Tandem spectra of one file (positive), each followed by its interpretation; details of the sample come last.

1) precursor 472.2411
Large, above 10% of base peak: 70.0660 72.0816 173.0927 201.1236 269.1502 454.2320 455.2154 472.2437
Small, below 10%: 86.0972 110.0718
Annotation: Mass differences fit H2O to 454.2320. Small ions: 173.0927 C7H13N2O3+, 110.0718 C5H8N3+, 86.0972 C5H12N+, 72.0816 C4H10N+, 70.0660 C4H8N+. Tentative formulas, best first: C20H34N5O8+ 0.27; C21H38N5O3S2+ 0.12. Retention time: 387 s.

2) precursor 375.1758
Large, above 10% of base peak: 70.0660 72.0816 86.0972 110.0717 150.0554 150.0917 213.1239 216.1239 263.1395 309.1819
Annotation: Tentative composition C16H27N2O8+. This ion alone may not settle the call. Estimated probability 0.79. Retention time: 388 s.
Peak assignments: 263.1395: C14H19N2O3+; 216.1239: C10H18NO4+; 213.1239: C10H17N2O3+; 150.0917: C9H12NO+; 150.0554: C8H8NO2+; 86.0972: C5H12N+; 72.0816: C4H10N+; 70.0660: C4H8N+

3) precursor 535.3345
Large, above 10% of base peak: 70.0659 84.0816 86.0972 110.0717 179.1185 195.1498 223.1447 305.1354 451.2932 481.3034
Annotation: Small ions: 110.0717 C5H8N3+, 86.0972 C5H12N+, 84.0816 C5H10N+, 70.0659 C4H8N+. Retention time: 387 s.

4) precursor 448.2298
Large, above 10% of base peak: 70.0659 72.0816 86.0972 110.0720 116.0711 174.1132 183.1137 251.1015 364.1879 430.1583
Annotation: Small ions: 174.1132 C8H16NO3+, 116.0711 C5H10NO2+, 110.0720 C5H8N3+, 86.0972 C5H12N+, 72.0816 C4H10N+, 70.0659 C4H8N+. Retention time: 387 s.

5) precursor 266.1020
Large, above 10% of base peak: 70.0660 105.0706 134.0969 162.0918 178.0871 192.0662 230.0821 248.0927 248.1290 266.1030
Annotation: Likely formula C13H15NO5 ([M+H]+, ion C13H16NO5+). Estimated probability 0.71. Retention time: 388 s.
Peak assignments: 266.1030: C13H16NO5+ precursor; 248.0927: C13H14NO4+ loss of H2O; 230.0821: C13H12NO3+ loss of 2 H2O; 192.0662: C10H10NO3+ loss of C3H6O2; 178.0871: C10H12NO2+ loss of C3H4O3; 162.0918: C10H12NO+; 134.0969: C9H12N+; 105.0706: C8H9+; 70.0660: C4H8N+

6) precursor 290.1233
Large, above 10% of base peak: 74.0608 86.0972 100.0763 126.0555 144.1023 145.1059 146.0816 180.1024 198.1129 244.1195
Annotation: Likely formula C12H19NO7 ([M+H]+, ion C12H20NO7+). Estimated probability 0.86. Retention time: 387 s.
Peak assignments: 244.1195: C11H18NO5+ loss of CH2O2; 198.1129: C10H16NO3+ loss of C2H4O4; 180.1024: C10H14NO2+; 146.0816: C6H12NO3+; 144.1023: C7H14NO2+; 126.0555: C6H8NO2+; 100.0763: C5H10NO+; 86.0972: C5H12N+; 74.0608: C3H8NO+

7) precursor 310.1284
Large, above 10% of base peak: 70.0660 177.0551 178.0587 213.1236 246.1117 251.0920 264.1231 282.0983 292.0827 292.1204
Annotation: Mass differences fit H2O to 292.1204, C2H4 to 282.0983. Small ions: 70.0660 C4H8N+. Retention time: 388 s.

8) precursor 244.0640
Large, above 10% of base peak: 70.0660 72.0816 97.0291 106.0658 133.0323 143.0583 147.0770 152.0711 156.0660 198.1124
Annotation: Small ions: 156.0660 C7H10NO3+, 152.0711 C8H10NO2+, 106.0658 C7H8N+, 97.0291 C5H5O2+, 72.0816 C4H10N+, 70.0660 C4H8N+. Retention time: 387 s.

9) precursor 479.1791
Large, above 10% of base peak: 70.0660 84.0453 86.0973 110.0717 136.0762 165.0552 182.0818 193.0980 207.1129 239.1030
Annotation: Small ions: 136.0762 C8H10NO+, 110.0717 C5H8N3+, 86.0973 C5H12N+, 84.0453 C4H6NO+, 70.0660 C4H8N+. Retention time: 388 s.

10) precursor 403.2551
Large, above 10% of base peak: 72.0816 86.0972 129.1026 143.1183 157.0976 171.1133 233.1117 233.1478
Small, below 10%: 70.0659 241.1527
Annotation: Likely formula C18H34N4O6 ([M+H]+, ion C18H35N4O6+). Estimated probability 0.82. Retention time: 386 s.
Peak assignments: 241.1527: C7H21N4O5+; 171.1133: C8H15N2O2+; 157.0976: C7H13N2O2+; 143.1183: C7H15N2O+; 129.1026: C6H13N2O+; 86.0972: C5H12N+; 72.0816: C4H10N+; 70.0659: C4H8N+

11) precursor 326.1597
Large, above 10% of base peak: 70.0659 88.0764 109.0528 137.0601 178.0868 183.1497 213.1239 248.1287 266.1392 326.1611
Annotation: Tentative composition C16H24NO6+. Estimated probability 0.72. Retention time: 387 s.
Peak assignments: 326.1611: C16H24NO6+ precursor; 266.1392: C14H20NO4+ loss of C2H4O2; 248.1287: C14H18NO3+ loss of C2H6O3; 178.0868: C10H12NO2+; 137.0601: C8H9O2+; 109.0528: C6H7NO+•; 88.0764: C4H10NO+; 70.0659: C4H8N+

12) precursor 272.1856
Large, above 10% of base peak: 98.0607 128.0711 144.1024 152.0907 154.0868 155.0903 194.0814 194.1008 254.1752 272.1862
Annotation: Mass differences fit H2O to 254.1752. Small ions: 154.0868 C8H12NO2+, 144.1024 C7H14NO2+, 128.0711 C6H10NO2+, 98.0607 C5H8NO+. Retention time: 388 s.

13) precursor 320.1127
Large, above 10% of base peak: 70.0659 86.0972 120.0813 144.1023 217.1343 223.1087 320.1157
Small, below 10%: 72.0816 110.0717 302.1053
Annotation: Ion formula C16H18NO6+; adduct and structure open. This scan alone may not settle the call. Estimated probability 0.96. Retention time: 388 s.
Peak assignments: 320.1157: C16H18NO6+ precursor; 120.0813: C8H10N+; 86.0972: C5H12N+; 72.0816: C4H10N+; 70.0659: C4H8N+

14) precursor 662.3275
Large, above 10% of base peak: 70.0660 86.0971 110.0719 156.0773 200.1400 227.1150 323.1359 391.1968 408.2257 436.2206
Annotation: Small ions: 156.0773 C6H10N3O2+, 110.0719 C5H8N3+, 86.0971 C5H12N+, 70.0660 C4H8N+. Retention time: 386 s.

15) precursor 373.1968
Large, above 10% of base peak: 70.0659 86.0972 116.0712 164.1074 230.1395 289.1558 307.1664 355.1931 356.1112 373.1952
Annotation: Small ions: 164.1074 C10H14NO+, 116.0712 C5H10NO2+, 86.0972 C5H12N+, 70.0659 C4H8N+. Tentative formulas, best first: C17H29N2O7+ 0.50. Retention time: 387 s.

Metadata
Source given for the study: cereal vinegar sediment (food)
MS platform: Q Exactive HF-X
Material: cereal vinegar sediment
Extract: 80% methanol
Method: positive mode, HSS T3, Q Exactive HF-X
Project: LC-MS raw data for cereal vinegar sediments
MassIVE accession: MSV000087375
